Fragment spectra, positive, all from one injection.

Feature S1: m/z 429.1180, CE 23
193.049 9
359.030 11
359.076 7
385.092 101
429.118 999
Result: Likely siloxane background ion. This scan alone may not settle the call. (p = 0.93). Eluted at 130 s.

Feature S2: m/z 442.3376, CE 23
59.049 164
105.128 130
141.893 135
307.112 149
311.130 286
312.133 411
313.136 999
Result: Best ion formula, uncertain: C21H48NO8+. Some main peaks are unassigned, so the spectrum may be mixed. Eluted at 136 s.

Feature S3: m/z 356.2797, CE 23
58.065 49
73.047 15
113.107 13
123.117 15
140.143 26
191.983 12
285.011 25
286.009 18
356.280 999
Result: Likely formula C20H37NO4 ([M+H]+, ion C20H38NO4+). (p = 0.89). Eluted at 136 s.

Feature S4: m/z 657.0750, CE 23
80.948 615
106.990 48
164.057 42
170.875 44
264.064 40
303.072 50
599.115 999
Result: Likely inorganic or metal-containing ion. This scan alone may not settle the call. (p = 0.78). Eluted at 132 s.

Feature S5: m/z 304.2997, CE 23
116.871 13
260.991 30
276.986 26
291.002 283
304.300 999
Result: Best ion formula, uncertain: C21H38N+. Eluted at 133 s.

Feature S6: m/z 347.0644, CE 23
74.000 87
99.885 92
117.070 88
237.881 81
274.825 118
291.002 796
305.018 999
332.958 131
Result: Neutral losses: C3H6 to 305.018, C4H8 to 291.002. Eluted at 131 s.

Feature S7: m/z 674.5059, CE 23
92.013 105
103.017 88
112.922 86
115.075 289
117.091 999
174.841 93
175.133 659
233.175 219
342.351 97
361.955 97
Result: [M+NH4]+ of C33H68O12; best candidate, uncertain: PPG (11), CC(O)COC(C)COC(C)COC(C)COC(C)COC(C)COC(C)COC(C)COC(C)COC(C)COC(C)CO. (p = 0.68). Eluted at 134 s.
Ranked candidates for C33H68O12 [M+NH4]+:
  PPG (11), CC(O)COC(C)COC(C)COC(C)COC(C)COC(C)COC(C)COC(C)COC(C)COC(C)COC(C)CO, p=0.68
  none of these, p=0.32

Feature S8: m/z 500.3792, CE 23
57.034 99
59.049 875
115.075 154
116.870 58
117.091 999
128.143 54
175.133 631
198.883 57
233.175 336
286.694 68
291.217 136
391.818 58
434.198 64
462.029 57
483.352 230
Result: Neutral losses: NH3 to 483.352. [M+NH4]+ of C24H50O9; best candidate, uncertain: PPG (8), CC(O)COC(C)COC(C)COC(C)COC(C)COC(C)COC(C)COC(C)CO. (p = 0.70). Eluted at 130 s.
Ranked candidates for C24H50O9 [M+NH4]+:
  PPG (8), CC(O)COC(C)COC(C)COC(C)COC(C)COC(C)COC(C)COC(C)CO, p=0.70
  CC(O)COC(C)COC(C)COC(C)COCC(C)OCC(C)OCC(C)OCC(C)O, p=0.06
  none of these, p=0.24

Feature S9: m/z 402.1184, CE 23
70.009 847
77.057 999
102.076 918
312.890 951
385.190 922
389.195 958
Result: Best ion formula, uncertain: C20H20NO8+. Another ion of the same compound would help confirm this. Some main peaks are unassigned, so the spectrum may be mixed. Eluted at 132 s.

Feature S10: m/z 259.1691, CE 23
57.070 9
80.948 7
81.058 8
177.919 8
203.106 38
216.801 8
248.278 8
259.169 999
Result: Neutral losses: C4H8 to 203.106. Best ion formula, uncertain: C17H23O2+. (p = 0.66). Eluted at 132 s.

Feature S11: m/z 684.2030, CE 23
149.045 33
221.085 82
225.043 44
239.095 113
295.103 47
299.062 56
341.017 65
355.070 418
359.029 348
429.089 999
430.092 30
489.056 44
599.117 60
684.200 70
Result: Likely siloxane background ion. (p = 0.95). Eluted at 133 s.

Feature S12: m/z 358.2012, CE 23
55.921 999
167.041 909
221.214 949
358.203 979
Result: Best ion formula, uncertain: C21H28NO4+. Eluted at 134 s.

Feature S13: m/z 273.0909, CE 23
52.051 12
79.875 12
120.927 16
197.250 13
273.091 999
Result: Best ion formula, uncertain: C19H13O2+. This scan alone may not settle the call. Eluted at 137 s.

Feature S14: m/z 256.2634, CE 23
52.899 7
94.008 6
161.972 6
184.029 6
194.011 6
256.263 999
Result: Best ion formula, uncertain: C16H34NO+. Eluted at 136 s.

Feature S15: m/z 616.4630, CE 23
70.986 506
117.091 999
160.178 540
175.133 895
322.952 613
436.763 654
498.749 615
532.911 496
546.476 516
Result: Ion formula C30H66NO11+; adduct and structure open. This scan alone may not settle the call. Some main peaks are unassigned, so the spectrum may be mixed. Eluted at 133 s.

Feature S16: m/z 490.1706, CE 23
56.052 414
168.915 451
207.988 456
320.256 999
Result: Best ion formula, uncertain: C24H28NO10+. Another ion of the same compound would help confirm this. Eluted at 131 s.

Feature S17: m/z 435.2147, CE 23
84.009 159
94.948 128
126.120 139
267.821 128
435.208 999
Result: Best ion formula, uncertain: C22H36KO6+. Another ion of the same compound would help confirm this. Eluted at 132 s.

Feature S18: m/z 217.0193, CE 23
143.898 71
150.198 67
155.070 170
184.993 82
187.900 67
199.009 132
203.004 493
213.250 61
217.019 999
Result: Neutral losses: H2O to 199.009, CH4O to 184.993. Eluted at 134 s.

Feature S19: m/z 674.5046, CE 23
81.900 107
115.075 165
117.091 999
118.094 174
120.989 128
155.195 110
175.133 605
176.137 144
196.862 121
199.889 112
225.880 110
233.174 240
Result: Tentatively PPG (11), CC(O)COC(C)COC(C)COC(C)COC(C)COC(C)COC(C)COC(C)COC(C)COC(C)COC(C)CO or a related isomer (C33H68O12, [M+NH4]+). Class: Organooxygen compounds. This scan alone may not settle the call. (p = 0.57). Eluted at 137 s.
Ranked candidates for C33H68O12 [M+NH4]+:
  PPG (11), CC(O)COC(C)COC(C)COC(C)COC(C)COC(C)COC(C)COC(C)COC(C)COC(C)COC(C)CO, p=0.32
  none of these, p=0.68

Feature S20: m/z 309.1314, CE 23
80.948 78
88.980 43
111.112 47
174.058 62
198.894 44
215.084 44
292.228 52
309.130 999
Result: Best ion formula, uncertain: C14H22NaO6+. May be an in-source fragment. Eluted at 134 s.

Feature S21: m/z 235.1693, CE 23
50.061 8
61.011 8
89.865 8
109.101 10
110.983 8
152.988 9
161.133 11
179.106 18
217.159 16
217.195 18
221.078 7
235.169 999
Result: Neutral losses: H2O to 217.159, C4H8 to 179.106. Best ion formula, uncertain: C15H23O2+. Eluted at 135 s.

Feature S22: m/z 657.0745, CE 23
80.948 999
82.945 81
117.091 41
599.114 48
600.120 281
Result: Likely inorganic or metal-containing ion. This scan alone may not settle the call. (p = 0.78). Eluted at 136 s.

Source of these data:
Organism: Homo sapiens
MS platform: Thermo Orbitrap Exploris 240
Strain: HFF-hTERT fibroblasts
Material: cultured fibroblast cells
Time: 48 hours post infection
Treatment: mock infection
Sample: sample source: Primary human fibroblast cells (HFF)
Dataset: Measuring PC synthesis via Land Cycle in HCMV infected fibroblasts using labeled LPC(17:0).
